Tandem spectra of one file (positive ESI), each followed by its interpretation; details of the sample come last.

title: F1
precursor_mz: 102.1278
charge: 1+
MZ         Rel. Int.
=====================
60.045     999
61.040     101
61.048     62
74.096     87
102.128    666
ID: The ion is C6H16N+. Some main peaks are unassigned, so the spectrum may be mixed. RT 8.4 min.

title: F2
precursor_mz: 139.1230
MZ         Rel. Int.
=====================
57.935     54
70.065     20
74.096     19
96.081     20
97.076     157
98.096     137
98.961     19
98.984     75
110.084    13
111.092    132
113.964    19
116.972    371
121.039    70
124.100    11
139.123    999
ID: The ion is C8H15N2+. RT 8.4 min.

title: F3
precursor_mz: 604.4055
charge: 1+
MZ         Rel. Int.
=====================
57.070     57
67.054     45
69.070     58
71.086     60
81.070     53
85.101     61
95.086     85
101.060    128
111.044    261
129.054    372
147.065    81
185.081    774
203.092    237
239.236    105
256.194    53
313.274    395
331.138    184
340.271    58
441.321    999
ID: Best ion formula, uncertain: C31H58NO10+. RT 8.6 min.
Peak assignments: m/z 441.321 C25H45O6+; m/z 331.138 C15H23O8+; m/z 313.274 C19H37O3+; m/z 239.236 C16H31O+; m/z 203.092 C9H15O5+; m/z 185.081 C9H13O4+; m/z 147.065 C6H11O4+; m/z 129.054 C6H9O3+; m/z 111.044 C6H7O2+; m/z 101.060 C5H9O2+; m/z 95.086 C7H11+; m/z 85.101 C6H13+; m/z 81.070 C6H9+; m/z 71.086 C5H11+; m/z 69.070 C5H9+; m/z 67.054 C5H7+; m/z 57.070 C4H9+

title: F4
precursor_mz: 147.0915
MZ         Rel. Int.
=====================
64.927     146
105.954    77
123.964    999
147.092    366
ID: Likely inorganic or metal-containing ion. RT 8.4 min.

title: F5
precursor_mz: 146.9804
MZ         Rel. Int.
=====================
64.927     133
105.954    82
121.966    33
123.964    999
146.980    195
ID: Likely magnesium adduct ion: MgC2H4N2O2Cl+. RT 9.6 min.

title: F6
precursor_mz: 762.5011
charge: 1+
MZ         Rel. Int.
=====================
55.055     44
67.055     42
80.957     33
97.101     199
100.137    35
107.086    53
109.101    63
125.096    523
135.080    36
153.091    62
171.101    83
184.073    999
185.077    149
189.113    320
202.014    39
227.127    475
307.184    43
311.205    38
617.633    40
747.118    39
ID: By mass alone: 153.091 C9H13O2+, 125.096 C8H13O+, 109.101 C8H13+, 107.086 C8H11+, 97.101 C7H13+. RT 8.7 min.

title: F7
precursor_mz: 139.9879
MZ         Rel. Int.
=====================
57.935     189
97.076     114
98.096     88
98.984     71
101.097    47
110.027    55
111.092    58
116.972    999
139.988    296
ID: Likely nickel adduct ion: NiC4H6N2+. RT 9.1 min.

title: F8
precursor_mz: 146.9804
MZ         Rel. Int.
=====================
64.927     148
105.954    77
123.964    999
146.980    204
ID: Likely magnesium adduct ion: MgC2H4N2O2Cl+. RT 8.5 min.

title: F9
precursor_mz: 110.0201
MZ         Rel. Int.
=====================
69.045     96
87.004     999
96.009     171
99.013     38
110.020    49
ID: Likely magnesium adduct ion: MgC2H4N3O+. A better scan would help confirm this. RT 8.4 min.

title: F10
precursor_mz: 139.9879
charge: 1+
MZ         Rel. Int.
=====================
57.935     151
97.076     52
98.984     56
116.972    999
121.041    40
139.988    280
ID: Likely inorganic or metal-containing ion. RT 9.7 min.

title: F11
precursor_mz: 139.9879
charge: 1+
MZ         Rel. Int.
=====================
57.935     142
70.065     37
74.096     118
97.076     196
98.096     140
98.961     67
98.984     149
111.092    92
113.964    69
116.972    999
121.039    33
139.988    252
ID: Likely inorganic or metal-containing ion. RT 8.4 min.

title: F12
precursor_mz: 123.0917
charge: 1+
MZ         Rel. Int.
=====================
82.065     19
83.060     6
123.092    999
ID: The ion is C7H11N2+. A better scan would help confirm this. RT 8.3 min.
Peak assignments: m/z 123.092 C7H11N2+ precursor; m/z 83.060 C4H7N2+ (C3H4 lost); m/z 82.065 C5H8N+ (C2H3N lost)

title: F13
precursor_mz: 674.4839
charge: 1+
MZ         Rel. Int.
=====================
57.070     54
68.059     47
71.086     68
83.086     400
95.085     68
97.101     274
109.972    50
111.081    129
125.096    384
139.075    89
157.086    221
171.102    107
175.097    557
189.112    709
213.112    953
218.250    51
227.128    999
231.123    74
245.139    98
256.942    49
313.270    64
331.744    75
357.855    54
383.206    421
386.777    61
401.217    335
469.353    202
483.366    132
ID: Best ion formula, uncertain: C36H68NO10+. RT 9.1 min.
Peak assignments: m/z 469.353 C27H49O6+; m/z 401.217 C20H33O8+; m/z 245.139 C12H21O5+; m/z 231.123 C11H19O5+; m/z 227.128 C12H19O4+; m/z 213.112 C11H17O4+; m/z 189.112 C9H17O4+; m/z 175.097 C8H15O4+; m/z 171.102 C9H15O3+; m/z 157.086 C8H13O3+; m/z 139.075 C8H11O2+; m/z 125.096 C8H13O+; m/z 111.081 C7H11O+; m/z 97.101 C7H13+; m/z 95.085 C7H11+; m/z 83.086 C6H11+; m/z 71.086 C5H11+; m/z 57.070 C4H9+

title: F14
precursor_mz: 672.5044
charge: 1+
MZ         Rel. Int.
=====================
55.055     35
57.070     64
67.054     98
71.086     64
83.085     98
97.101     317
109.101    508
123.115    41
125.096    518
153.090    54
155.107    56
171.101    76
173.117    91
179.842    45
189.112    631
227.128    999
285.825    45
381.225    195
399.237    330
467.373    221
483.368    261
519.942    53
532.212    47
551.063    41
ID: Best ion formula, uncertain: C37H70NO9+. RT 9.7 min.
Peak assignments: m/z 483.368 C28H51O6+; m/z 467.373 C28H51O5+; m/z 399.237 C21H35O7+; m/z 227.128 C12H19O4+; m/z 189.112 C9H17O4+; m/z 173.117 C9H17O3+; m/z 171.101 C9H15O3+; m/z 155.107 C9H15O2+; m/z 153.090 C9H13O2+; m/z 125.096 C8H13O+; m/z 109.101 C8H13+; m/z 97.101 C7H13+; m/z 83.085 C6H11+; m/z 71.086 C5H11+; m/z 67.054 C5H7+; m/z 57.070 C4H9+

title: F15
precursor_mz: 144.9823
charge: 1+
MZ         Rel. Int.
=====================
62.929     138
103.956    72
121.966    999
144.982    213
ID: Likely inorganic or metal-containing ion. RT 9.2 min.

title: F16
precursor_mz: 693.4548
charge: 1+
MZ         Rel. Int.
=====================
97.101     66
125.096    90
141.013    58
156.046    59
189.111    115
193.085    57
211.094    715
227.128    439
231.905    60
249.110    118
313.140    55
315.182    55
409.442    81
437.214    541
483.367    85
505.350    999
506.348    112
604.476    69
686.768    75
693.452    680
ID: Best ion formula, uncertain: C37H66NaO10+. RT 9.2 min.
Peak assignments: m/z 693.452 C37H66NaO10+ precursor; m/z 505.350 C28H50NaO6+; m/z 437.214 C21H34NaO8+; m/z 249.110 C12H18NaO4+; m/z 227.128 C12H19O4+; m/z 211.094 C9H16NaO4+; m/z 193.085 C11H13O3+; m/z 189.111 C9H17O4+; m/z 125.096 C8H13O+; m/z 97.101 C7H13+

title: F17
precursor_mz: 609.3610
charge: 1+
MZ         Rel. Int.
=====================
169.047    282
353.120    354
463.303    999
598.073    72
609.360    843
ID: Best ion formula, uncertain: C31H54NaO10+. RT 8.6 min.
Peak assignments: m/z 609.360 C31H54NaO10+ precursor; m/z 463.303 C25H44NaO6+; m/z 353.120 C15H22NaO8+; m/z 169.047 C6H10NaO4+

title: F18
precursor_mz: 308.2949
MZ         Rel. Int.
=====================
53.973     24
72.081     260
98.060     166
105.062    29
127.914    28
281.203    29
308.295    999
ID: Tentatively the lipid FA 16:1 amide of pyrrolidine (C20H37NO, [M+H]+). RT 9.0 min.
Peak assignments: m/z 308.295 C20H38NO+ precursor; m/z 98.060 C5H8NO+; m/z 72.081 C4H10N+

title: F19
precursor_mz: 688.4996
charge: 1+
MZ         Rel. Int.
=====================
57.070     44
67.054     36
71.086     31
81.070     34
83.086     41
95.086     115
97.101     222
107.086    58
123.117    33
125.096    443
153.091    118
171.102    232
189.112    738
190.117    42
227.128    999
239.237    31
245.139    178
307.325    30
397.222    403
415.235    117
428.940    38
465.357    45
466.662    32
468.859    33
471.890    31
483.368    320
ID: Best ion formula, uncertain: C37H70NO10+. RT 9.2 min.
Peak assignments: m/z 483.368 C28H51O6+; m/z 465.357 C28H49O5+; m/z 245.139 C12H21O5+; m/z 227.128 C12H19O4+; m/z 189.112 C9H17O4+; m/z 171.102 C9H15O3+; m/z 153.091 C9H13O2+; m/z 125.096 C8H13O+; m/z 107.086 C8H11+; m/z 97.101 C7H13+; m/z 95.086 C7H11+; m/z 83.086 C6H11+; m/z 57.070 C4H9+

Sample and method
Source given for the study: Mammalia
MS platform: Q Exactive
Preparation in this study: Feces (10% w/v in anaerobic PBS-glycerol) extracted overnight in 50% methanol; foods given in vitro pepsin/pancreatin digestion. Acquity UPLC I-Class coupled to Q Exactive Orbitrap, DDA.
Material: in vitro digested food
Method: LC-MS/MS, Q Exactive, DDA
Extract: 50% methanol
Title: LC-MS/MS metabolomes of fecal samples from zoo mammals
